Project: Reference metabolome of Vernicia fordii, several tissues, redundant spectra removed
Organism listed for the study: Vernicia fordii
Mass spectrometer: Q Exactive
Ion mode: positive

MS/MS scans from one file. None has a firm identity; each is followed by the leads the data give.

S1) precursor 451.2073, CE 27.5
(85.029 2%);
(91.055 2%);
(118.065 2%);
(120.081 12%) (C8H10N+);
(124.076 7%) (C7H10NO+);
(134.060 5%) (C8H8NO+);
(136.076 3%);
(137.060 2%);
(147.068 2%);
(148.076 10%) (C9H10NO+);
(164.071 56%) (C9H10NO2+);
(166.087 2%);
(215.154 2%);
(243.149 7%) (C15H19N2O+);
(245.165 3%);
(271.144 22%) (C16H19N2O2+);
(289.155 100%) (C16H21N2O3+);
(290.158 4%);
(451.207 2%) (C22H31N2O8+ precursor)
Call: Best ion formula, uncertain: C22H31N2O8+. (p = 0.81)

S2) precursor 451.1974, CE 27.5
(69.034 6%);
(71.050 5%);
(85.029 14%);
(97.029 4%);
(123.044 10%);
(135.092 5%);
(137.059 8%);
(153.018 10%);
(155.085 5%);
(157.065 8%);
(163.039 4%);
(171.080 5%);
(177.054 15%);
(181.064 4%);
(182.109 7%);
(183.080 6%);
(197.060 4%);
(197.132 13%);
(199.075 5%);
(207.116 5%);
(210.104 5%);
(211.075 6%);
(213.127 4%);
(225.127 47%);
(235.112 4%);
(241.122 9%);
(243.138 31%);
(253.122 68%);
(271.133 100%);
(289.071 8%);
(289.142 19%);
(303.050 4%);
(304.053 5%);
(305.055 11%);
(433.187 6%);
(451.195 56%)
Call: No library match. Formula candidates: C24H27N4O5+, score 0.57; C23H31O9+, score 0.43. If right, neutral C24H26N4O5, [M+H]+. If C24H27N4O5+: peaks explained: 433.187 C24H25N4O4+, 305.055 C17H9N2O4+, 271.133 C17H19O3+, 253.122 C17H17O2+, 243.138 C16H19O2+, 241.122 C16H17O2+, 225.127 C16H17O+, 213.127 C15H17O+, 211.075 C14H11O2+, 210.104 C13H12N3+, 199.075 C13H11O2+, 197.132 C15H17+, 183.080 C13H11O+, 177.054 C10H9O3+, 171.080 C12H11O+, 157.065 C11H9O+, 155.085 C12H11+, 153.018 C7H5O4+, 137.059 C8H9O2+, 135.092 C8H11N2+, 123.044 C7H7O2+, 97.029 C5H5O2+, 85.029 C4H5O2+, 71.050 C4H7O+, 69.034 C4H5O+.

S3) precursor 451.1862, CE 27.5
(67.055 2%);
(70.066 3%);
(79.055 3%);
(81.071 3%);
(91.055 3%);
(107.050 3%);
(108.081 2%);
(119.049 4%);
(121.065 3%);
(123.044 22%) (C7H7O2+);
(135.044 4%) (C8H7O2+);
(135.092 45%) (C8H11N2+);
(137.060 4%) (C8H9O2+);
(147.044 13%) (C9H7O2+);
(149.060 9%) (C9H9O2+);
(165.055 8%) (C9H9O3+);
(177.055 100%) (C10H9O3+);
(184.074 4%);
(299.140 7%) (C17H19N2O3+);
(329.102 24%) (C18H17O6+);
(451.186 42%) (C25H27N2O6+ precursor)
Call: Best ion formula, uncertain: C25H27N2O6+. (p = 0.69)

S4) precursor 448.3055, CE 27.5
(57.071 6%) (C4H9+);
(58.066 2%);
(67.055 2%);
(70.066 15%) (C4H8N+);
(71.086 2%);
(81.070 2%);
(88.076 19%) (C4H10NO+);
(91.055 2%);
(93.070 2%);
(102.092 13%) (C5H12NO+);
(119.049 2%);
(132.021 7%);
(136.015 5%);
(147.044 22%) (C9H7O2+);
(148.051 2%);
(175.039 39%) (C10H7O3+);
(180.042 8%) (C9H8O4+•);
(191.070 3%);
(219.065 67%) (C12H11O4+);
(220.069 2%);
(256.263 40%) (C16H34NO+);
(257.267 1%);
(303.050 2%);
(448.306 100%) (C26H42NO5+ precursor)
Call: Best ion formula, uncertain: C26H42NO5+. (p = 0.51)

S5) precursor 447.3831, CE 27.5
(55.055 50%) (C4H7+);
(57.071 67%) (C4H9+);
(67.055 7%) (C5H7+);
(69.071 97%) (C5H9+);
(71.086 53%) (C5H11+);
(81.071 14%) (C6H9+);
(83.049 4%) (C5H7O+);
(83.086 68%) (C6H11+);
(85.102 29%) (C6H13+);
(93.071 6%) (C7H9+);
(95.086 12%) (C7H11+);
(97.102 61%) (C7H13+);
(105.070 5%) (C8H9+);
(107.086 14%) (C8H11+);
(109.101 8%) (C8H13+);
(111.117 47%) (C8H15+);
(121.065 6%) (C8H9O+);
(125.133 13%) (C9H17+);
(135.080 20%) (C9H11O+);
(137.096 11%) (C9H13O+);
(139.075 18%) (C8H11O2+);
(139.149 6%) (C10H19+);
(149.096 12%) (C10H13O+);
(151.076 16%) (C9H11O2+);
(153.091 8%) (C9H13O2+);
(163.075 9%) (C10H11O2+);
(163.112 7%) (C11H15O+);
(165.091 84%) (C10H13O2+);
(169.086 7%) (C9H13O3+);
(177.091 10%) (C11H13O2+);
(181.086 35%) (C10H13O3+);
(191.107 9%) (C12H15O2+);
(205.121 8%);
(343.300 4%) (C24H39O+);
(429.372 32%) (C29H49O2+ (H2O lost));
(447.383 100%) (C29H51O3+ precursor)
Call: Best ion formula, uncertain: C29H51O3+. The call may need more than this one scan. (p = 0.64).
Candidates for C29H50O3 [M+H]+, with the chance of each: Tocopherylquinone, CC1=C(C)C(=O)C(CCC(C)(O)CCCC(C)CCCC(C)CCCC(C)C)=C(C)C1=O (0.21); Cc1c(O)c(C)c2c(c1CO)OC(C)(CCCC(C)CCCC(C)CCCC(C)C)CC2 (0.10); Cc1c(C)c2c(c(C)c1O)CCC(C)(CCCC(C)CCCC(C)CCCC(C)(C)O)O2 (0.04); CC1=C(C)C(C)(O)C(=O)C2=C1OC(C)(CCCC(C)CCCC(C)CCCC(C)C)CC2 (0.03); CCCCCCCCCCCCCCCCC(C)(O)CCC1=C(C)C(=O)C(C)=C(C)C1=O (0.03); something else (0.59)

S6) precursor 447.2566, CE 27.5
(67.055 1%) (C5H7+);
(81.034 1%) (C5H5O+);
(81.070 1%) (C6H9+);
(91.055 1%) (C7H7+);
(93.070 1%) (C7H9+);
(95.050 1%) (C6H7O+);
(95.086 1%) (C7H11+);
(119.086 1%) (C9H11+);
(285.172 1%);
(285.203 6%) (C14H30NaO4+);
(447.256 100%) (C20H40NaO9+ precursor)
Call: Best ion formula, uncertain: C20H40NaO9+. (p = 0.65).
Candidates for C20H40O9 [M+Na]+, with the chance of each: CCCCC(CC)COCCOCCOCCOC1OC(CO)C(O)C(O)C1O (in silico) (0.06); CCCCOC1C(COC)OC(OCC(O)C(O)CO)C(OCC)C1OCCC (0.04); something else (0.90)

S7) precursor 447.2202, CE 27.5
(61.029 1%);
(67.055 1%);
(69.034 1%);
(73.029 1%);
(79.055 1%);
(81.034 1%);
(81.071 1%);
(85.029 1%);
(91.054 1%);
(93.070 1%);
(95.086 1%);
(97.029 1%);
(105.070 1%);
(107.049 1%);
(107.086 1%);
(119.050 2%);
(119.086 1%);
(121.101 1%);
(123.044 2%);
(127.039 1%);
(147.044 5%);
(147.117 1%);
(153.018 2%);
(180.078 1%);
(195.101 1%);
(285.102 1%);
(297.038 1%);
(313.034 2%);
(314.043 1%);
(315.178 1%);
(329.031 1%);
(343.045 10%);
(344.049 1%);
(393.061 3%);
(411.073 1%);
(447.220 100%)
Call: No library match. No formula scored well. Precursor loses C5H8O4 to 315.178. Small ions: 147.117 C11H15+, 127.039 C6H7O3+, 123.044 C7H7O2+, 121.101 C9H13+, 119.086 C9H11+, 107.086 C8H11+, 107.049 C7H7O+, 105.070 C8H9+, 97.029 C5H5O2+, 95.086 C7H11+, 93.070 C7H9+, 91.054 C7H7+, 85.029 C4H5O2+, 81.071 C6H9+, 81.034 C5H5O+, 79.055 C6H7+.

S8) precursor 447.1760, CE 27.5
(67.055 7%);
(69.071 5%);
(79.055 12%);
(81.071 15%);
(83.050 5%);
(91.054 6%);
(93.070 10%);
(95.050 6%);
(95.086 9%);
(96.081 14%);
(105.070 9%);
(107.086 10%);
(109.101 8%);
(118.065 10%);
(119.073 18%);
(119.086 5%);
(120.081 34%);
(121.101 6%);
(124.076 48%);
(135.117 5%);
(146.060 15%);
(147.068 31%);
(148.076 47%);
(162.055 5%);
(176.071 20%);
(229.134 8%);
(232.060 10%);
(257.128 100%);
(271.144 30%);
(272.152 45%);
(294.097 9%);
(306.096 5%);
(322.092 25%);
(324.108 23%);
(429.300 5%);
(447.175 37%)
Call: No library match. Formula candidates: C22H27N2O8+, score 0.77. If right, neutral C22H26N2O8, [M+H]+. If C22H27N2O8+: peaks explained: 324.108 C15H18NO7+, 322.092 C15H16NO7+, 306.096 C15H16NO6+, 294.097 C14H16NO6+, 271.144 C16H19N2O2+, 257.128 C15H17N2O2+, 232.060 C12H10NO4+, 229.134 C14H17N2O+, 176.071 C10H10NO2+, 162.055 C9H8NO2+, 148.076 C9H10NO+, 146.060 C9H8NO+, 135.117 C10H15+, 124.076 C7H10NO+, 121.101 C9H13+, 120.081 C8H10N+, 119.086 C9H11+, 118.065 C8H8N+, 109.101 C8H13+, 107.086 C8H11+, 105.070 C8H9+, 96.081 C6H10N+, 95.086 C7H11+, 95.050 C6H7O+, 93.070 C7H9+, 91.054 C7H7+, 83.050 C5H7O+, 81.071 C6H9+, 79.055 C6H7+, 69.071 C5H9+, 67.055 C5H7+. Precursor loses C6H8O6 to 271.144.

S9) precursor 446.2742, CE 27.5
(56.050 15%) (C3H6N+);
(57.034 2%);
(69.034 2%);
(74.061 100%) (C3H8NO+);
(74.097 26%) (C4H12N+);
(75.056 5%);
(95.086 3%);
(109.101 7%) (C8H13+);
(119.086 2%);
(133.102 3%);
(135.117 6%) (C10H15+);
(137.096 2%);
(175.148 4%);
(193.158 3%);
(211.169 18%) (C13H23O2+);
(303.014 3%)
Call: Best ion formula, uncertain: C22H40NO8+. (p = 0.55)

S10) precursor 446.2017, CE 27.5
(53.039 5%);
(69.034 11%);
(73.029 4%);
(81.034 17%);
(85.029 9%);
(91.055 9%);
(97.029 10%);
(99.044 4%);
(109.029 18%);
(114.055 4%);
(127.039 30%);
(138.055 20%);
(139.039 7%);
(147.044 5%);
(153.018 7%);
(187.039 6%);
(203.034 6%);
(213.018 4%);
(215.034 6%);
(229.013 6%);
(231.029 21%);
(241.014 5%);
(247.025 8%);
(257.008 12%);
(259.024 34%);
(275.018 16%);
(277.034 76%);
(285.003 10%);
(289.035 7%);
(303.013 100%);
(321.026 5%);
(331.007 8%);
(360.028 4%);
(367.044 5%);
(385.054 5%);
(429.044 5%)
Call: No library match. No formula scored well. Small ions: 139.039 C7H7O3+, 138.055 C7H8NO2+, 127.039 C6H7O3+, 109.029 C6H5O2+, 91.055 C7H7+, 81.034 C5H5O+.

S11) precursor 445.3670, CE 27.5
(55.055 10%) (C4H7+);
(57.071 7%) (C4H9+);
(69.071 27%) (C5H9+);
(81.071 9%) (C6H9+);
(83.086 11%) (C6H11+);
(93.070 4%);
(95.086 7%) (C7H11+);
(97.101 6%) (C7H13+);
(107.086 5%) (C8H11+);
(109.101 7%) (C8H13+);
(137.096 9%) (C9H13O+);
(149.096 10%) (C10H13O+);
(163.111 6%) (C11H15O+);
(165.091 100%) (C10H13O2+);
(175.112 4%);
(177.091 7%) (C11H13O2+);
(191.106 9%) (C12H15O2+);
(203.106 6%) (C13H15O2+);
(205.122 12%) (C13H17O2+);
(289.215 4%);
(345.278 4%);
(373.144 5%);
(387.159 12%);
(388.166 6%);
(401.181 12%);
(402.184 7%);
(403.189 4%);
(415.152 21%);
(416.158 6%);
(417.162 4%);
(417.205 7%);
(427.356 20%);
(428.367 9%);
(429.170 13%);
(430.176 28%);
(431.185 12%)
Call: Ion C29H49O3+, likely [M+H]+ of C29H48O3; structure open. (p = 0.73)

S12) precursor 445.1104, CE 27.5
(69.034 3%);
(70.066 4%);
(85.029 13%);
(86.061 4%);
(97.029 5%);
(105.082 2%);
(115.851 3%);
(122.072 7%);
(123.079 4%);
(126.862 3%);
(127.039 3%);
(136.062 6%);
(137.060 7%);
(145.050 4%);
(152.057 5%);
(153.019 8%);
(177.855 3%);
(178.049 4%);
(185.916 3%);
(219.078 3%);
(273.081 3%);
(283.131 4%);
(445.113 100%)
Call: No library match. No formula scored well. Small ions: 145.050 C6H9O4+, 137.060 C8H9O2+, 136.062 C5H6N5+, 127.039 C6H7O3+, 97.029 C5H5O2+, 86.061 C4H8NO+, 85.029 C4H5O2+.

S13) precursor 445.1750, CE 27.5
(84.045 7%) (C4H6NO+);
(91.058 2%);
(122.060 5%) (C7H8NO+);
(130.050 3%);
(137.084 35%) (C8H11NO+•);
(138.055 2%);
(138.091 8%) (C8H12NO+);
(152.053 5%) (C8H10NS+);
(170.063 100%) (C8H12NOS+);
(172.079 2%);
(177.033 5%);
(196.079 9%) (C10H14NOS+);
(213.106 2%);
(223.090 2%);
(224.074 12%) (C11H14NO2S+);
(231.043 6%);
(241.101 6%) (C11H17N2O2S+);
(316.133 11%) (C13H22N3O4S+);
(359.029 2%)
Call: Ion C18H29N4O7S+, likely [M+H]+ of C18H28N4O7S; structure open. (p = 0.77).
Candidates for C18H28N4O7S [M+H]+, with the chance of each: NC(CCC(=O)NC(CSC1CCN2CC=C(CO)C12)C(=O)NCC(=O)O)C(=O)O (0.20); something else (0.80)

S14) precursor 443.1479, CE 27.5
(76.022 2%);
(79.055 6%) (C6H7+);
(84.045 15%) (C4H6NO+);
(85.029 2%);
(91.055 2%);
(103.055 6%) (C8H7+);
(105.070 59%) (C8H9+);
(115.054 10%) (C9H7+);
(118.042 4%);
(122.027 19%) (C3H8NO2S+);
(123.044 4%) (C7H7O2+);
(130.050 9%) (C5H8NO3+);
(133.065 55%) (C9H9O+);
(139.039 6%) (C7H7O3+);
(142.032 2%);
(143.060 3%);
(153.018 3%);
(161.060 100%) (C10H9O2+);
(162.063 2%);
(188.038 2%);
(193.086 63%) (C11H13O3+);
(234.043 3%);
(251.069 46%) (C8H15N2O5S+)
Call: Ion C19H27N2O8S+, likely [M+H]+ of C19H26N2O8S; structure open. (p = 0.86).
Candidates for C19H26N2O8S [M+H]+, with the chance of each: N-gamma-glutamyl-S-sinapyl-cysteine, COc1cc(C=CCSCC(NC(=O)CCC(N)C(=O)O)C(=O)O)cc(OC)c1O (0.27); something else (0.73)

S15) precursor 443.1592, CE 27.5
(54.035 3%);
(55.043 2%);
(69.034 3%);
(81.045 20%) (C4H5N2+);
(82.053 8%);
(85.029 4%);
(122.071 100%) (C6H8N3+);
(123.079 91%) (C6H9N3+•);
(139.039 6%) (C7H7O3+);
(160.043 2%);
(165.077 4%);
(281.107 58%) (C12H17N4O2S+);
(443.159 99%) (C18H27N4O7S+ precursor)
Call: Best ion formula, uncertain: C18H27N4O7S+. (p = 0.67).
Candidates for C18H26N4O7S [M+H]+, with the chance of each: Cc1ncc(Cn2c(C)c(CCOC3OC(CO)C(O)C(O)C3O)sc2=O)c(N)n1 (in silico) (0.17); something else (0.83)

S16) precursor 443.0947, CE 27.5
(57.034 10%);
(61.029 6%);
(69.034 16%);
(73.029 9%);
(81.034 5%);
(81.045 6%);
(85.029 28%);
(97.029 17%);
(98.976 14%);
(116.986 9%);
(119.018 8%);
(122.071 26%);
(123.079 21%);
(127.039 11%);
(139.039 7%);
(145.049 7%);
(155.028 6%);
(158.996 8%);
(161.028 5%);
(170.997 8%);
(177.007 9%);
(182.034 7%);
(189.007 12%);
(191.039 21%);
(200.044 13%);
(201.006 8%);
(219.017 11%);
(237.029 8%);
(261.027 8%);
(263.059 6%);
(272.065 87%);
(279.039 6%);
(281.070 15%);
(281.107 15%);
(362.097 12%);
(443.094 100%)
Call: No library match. No formula scored well. Small ions: 139.039 C7H7O3+, 127.039 C6H7O3+, 122.071 C6H8N3+, 97.029 C5H5O2+, 85.029 C4H5O2+, 81.045 C4H5N2+, 81.034 C5H5O+.
